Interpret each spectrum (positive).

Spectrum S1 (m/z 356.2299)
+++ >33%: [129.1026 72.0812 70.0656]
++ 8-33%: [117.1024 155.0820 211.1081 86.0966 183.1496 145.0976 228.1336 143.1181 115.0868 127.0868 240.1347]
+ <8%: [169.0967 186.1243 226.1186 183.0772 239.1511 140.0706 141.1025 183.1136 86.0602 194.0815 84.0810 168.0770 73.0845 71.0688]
Ion formula probably C16H30N5O4+. Retention time: 47 s.

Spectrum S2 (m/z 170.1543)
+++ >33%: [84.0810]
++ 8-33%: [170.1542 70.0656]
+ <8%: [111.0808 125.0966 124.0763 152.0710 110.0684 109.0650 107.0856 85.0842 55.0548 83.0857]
C10H20NO+; most likely C10H19NO as [M+H]+. No structure assigned. Retention time: 60 s.

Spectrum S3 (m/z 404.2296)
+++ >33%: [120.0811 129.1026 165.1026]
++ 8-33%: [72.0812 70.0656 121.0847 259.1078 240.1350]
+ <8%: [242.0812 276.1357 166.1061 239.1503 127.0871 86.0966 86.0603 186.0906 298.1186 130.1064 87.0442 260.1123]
C20H30N5O4+; most likely C20H29N5O4 as [M+H]+. No structure assigned. Retention time: 136 s.
Possible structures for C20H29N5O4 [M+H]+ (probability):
NC(=O)CCC(NC(=O)C(N)Cc1ccccc1)C(=O)NCC(=O)N1CCCC1 (in silico), p=13%
something else, p=87%

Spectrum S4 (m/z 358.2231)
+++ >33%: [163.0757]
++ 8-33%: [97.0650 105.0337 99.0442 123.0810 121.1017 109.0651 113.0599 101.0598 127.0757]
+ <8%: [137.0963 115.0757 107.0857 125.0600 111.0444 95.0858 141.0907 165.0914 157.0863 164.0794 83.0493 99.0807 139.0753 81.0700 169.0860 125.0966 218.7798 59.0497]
Ion formula probably C18H32NO6+. This ion alone may not settle the call. Retention time: 250 s.

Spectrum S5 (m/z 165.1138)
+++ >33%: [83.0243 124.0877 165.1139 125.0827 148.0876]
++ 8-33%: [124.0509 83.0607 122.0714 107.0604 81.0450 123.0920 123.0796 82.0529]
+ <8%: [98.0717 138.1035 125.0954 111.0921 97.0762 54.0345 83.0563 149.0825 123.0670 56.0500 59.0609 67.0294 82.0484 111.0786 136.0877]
Composition C8H13N4+; not identified further. Retention time: 546 s.

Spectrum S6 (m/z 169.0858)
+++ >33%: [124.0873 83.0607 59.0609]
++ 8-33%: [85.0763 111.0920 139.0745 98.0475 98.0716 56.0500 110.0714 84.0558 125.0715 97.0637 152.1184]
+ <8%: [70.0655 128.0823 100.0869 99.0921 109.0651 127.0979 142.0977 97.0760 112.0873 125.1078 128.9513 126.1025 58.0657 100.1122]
Ion formula probably C9H13O3+. May be an in-source fragment. Much of the strong signal is not assigned to this ion. Retention time: 599 s.

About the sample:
Source: Homo sapiens
Instrument: Q Exactive
Study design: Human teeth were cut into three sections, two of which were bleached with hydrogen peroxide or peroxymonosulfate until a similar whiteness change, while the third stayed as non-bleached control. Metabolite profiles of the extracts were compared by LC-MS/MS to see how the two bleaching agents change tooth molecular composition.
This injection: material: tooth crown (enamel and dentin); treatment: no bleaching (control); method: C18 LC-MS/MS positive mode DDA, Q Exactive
Data set: phase 3 300 human teeth samples
